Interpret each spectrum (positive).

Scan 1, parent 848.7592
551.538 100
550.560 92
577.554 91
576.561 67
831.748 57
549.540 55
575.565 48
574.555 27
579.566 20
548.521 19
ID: Tentative composition C53H100NO6+. The selected precursor is its M+2 isotope peak. Retention 1651 s.

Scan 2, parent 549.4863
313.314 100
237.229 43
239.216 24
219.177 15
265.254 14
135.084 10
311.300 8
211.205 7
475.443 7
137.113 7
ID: Ion formula C35H65O4+; adduct and structure open. A better scan would help confirm this. Much of the strong signal is not assigned to this ion. Retention 1654 s.

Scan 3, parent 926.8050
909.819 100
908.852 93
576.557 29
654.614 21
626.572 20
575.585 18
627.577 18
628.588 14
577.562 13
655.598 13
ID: Tentative composition C59H106NO6+. The selected precursor is its M+2 isotope peak. Retention 1654 s.

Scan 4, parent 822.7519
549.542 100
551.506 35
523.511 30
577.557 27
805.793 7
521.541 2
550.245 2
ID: Tentative composition C51H100NO6+. A better scan would help confirm this. Retention 1663 s.

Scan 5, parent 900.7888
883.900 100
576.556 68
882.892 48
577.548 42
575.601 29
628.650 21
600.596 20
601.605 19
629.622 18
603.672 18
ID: Tentative composition C57H104NO6+. The selected precursor is its M+2 isotope peak. Retention 1655 s.

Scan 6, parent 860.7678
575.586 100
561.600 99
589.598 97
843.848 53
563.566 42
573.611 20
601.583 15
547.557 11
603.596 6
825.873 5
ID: Tentative composition C54H102NO6+. A better scan would help confirm this. Retention 1648 s.

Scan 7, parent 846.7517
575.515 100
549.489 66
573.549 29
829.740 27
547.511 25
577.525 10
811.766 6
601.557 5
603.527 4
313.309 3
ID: Tentative composition C53H100NO6+. A better scan would help confirm this. Retention 1647 s.

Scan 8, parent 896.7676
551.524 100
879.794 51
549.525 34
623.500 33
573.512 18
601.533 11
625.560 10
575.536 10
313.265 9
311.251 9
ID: Ion formula C57H102NO6+; adduct and structure open. Retention 1650 s.

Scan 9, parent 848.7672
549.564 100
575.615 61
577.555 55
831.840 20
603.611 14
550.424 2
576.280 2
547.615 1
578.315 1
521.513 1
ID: Tentative composition C53H102NO6+. A better scan would help confirm this. Retention 1661 s.

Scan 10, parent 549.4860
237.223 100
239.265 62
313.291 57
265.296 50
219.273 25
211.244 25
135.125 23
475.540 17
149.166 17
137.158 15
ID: Ion formula C35H65O4+; adduct and structure open. A better scan would help confirm this. Retention 1663 s.

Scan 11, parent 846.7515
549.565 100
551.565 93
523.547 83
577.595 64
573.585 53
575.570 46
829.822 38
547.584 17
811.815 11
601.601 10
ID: Tentative composition C53H100NO6+. Retention 1657 s.

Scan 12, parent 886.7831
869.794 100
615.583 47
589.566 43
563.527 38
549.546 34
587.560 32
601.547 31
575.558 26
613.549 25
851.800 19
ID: Tentative composition C56H104NO6+. Retention 1663 s.

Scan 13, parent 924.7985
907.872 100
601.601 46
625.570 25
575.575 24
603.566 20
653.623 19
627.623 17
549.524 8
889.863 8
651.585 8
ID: Tentative composition C59H106NO6+. Retention 1659 s.

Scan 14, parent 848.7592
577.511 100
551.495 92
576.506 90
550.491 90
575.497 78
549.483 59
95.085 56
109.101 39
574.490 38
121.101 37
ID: Ion formula C53H100NO6+; adduct and structure open. The selected precursor is its M+2 isotope peak. Retention 1651 s.

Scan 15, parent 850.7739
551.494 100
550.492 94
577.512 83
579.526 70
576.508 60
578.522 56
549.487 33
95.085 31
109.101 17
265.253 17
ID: Ion formula C53H102NO6+; adduct and structure open. The selected precursor is its M+2 isotope peak. Retention 1661 s.

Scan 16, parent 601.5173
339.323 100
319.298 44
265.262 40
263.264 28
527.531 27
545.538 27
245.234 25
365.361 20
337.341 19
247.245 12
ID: Tentative composition C39H69O4+. Retention 1644 s.

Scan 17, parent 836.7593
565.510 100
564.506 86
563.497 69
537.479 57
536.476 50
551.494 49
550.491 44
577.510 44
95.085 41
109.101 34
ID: Ion formula C52H100NO6+; adduct and structure open. The selected precursor is its M+2 isotope peak. Retention 1651 s.

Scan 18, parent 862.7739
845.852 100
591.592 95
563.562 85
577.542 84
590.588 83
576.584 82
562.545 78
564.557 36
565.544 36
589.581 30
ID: Tentative composition C54H102NO6+. The selected precursor is its M+2 isotope peak. (p = 0.54). Retention 1652 s.

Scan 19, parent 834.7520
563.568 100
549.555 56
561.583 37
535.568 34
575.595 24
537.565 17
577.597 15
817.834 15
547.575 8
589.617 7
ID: Ion formula C52H100NO6+; adduct and structure open. A better scan would help confirm this. Retention 1655 s.

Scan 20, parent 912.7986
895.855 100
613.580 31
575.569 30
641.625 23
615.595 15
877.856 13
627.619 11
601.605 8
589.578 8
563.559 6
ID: Tentative composition C58H106NO6+. Much of the strong signal is not assigned to this ion. Retention 1660 s.

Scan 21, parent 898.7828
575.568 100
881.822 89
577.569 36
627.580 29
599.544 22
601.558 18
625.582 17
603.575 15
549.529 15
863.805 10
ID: Tentative composition C57H104NO6+. Retention 1661 s.

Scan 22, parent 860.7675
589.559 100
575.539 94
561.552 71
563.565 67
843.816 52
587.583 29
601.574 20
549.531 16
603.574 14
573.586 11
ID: Tentative composition C54H102NO6+. Retention 1657 s.

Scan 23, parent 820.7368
549.525 100 C36H69O3+
523.516 27
547.550 24
577.586 10
521.539 9
551.535 8
575.555 6
803.736 5
313.333 2
ID: Tentative composition C51H98NO6+. Retention 1649 s.

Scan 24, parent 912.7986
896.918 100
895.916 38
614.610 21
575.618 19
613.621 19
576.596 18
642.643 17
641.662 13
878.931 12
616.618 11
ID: Tentative composition C58H106NO6+. Much of the strong signal is not assigned to this ion. Retention 1659 s.

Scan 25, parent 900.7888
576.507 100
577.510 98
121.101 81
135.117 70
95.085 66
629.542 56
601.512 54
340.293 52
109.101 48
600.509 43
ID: Tentative composition C57H104NO6+. The selected precursor is its M+2 isotope peak. (p = 0.67). Retention 1655 s.

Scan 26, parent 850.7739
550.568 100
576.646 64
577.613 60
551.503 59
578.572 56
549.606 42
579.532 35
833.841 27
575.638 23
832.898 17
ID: Tentative composition C53H102NO6+. The selected precursor is its M+2 isotope peak. Retention 1662 s.

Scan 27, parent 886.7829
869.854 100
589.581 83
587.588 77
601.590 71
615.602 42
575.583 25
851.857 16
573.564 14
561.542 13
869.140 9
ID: Ion formula C56H104NO6+; adduct and structure open. A better scan would help confirm this. Retention 1653 s.

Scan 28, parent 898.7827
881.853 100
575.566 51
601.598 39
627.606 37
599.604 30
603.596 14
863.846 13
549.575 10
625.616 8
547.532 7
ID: Tentative composition C57H104NO6+. Retention 1651 s.

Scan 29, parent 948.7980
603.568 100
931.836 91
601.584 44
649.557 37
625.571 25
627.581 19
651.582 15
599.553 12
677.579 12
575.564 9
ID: Tentative composition C61H106NO6+. Retention 1646 s.

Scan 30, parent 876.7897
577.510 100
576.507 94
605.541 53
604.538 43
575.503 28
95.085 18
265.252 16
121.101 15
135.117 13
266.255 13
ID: Tentative composition C55H104NO6+. The selected precursor is its M+2 isotope peak. Retention 1661 s.

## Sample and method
Sample origin: Homo sapiens
MS platform: LTQ Orbitrap Velos
Time: 72 h
Material: hepatocarcinoma cell line cells
Method: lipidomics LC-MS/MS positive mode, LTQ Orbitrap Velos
Extract: chloroform/methanol lipid phase (MPLEx)
Treatment: mock infection (no virus)
Study: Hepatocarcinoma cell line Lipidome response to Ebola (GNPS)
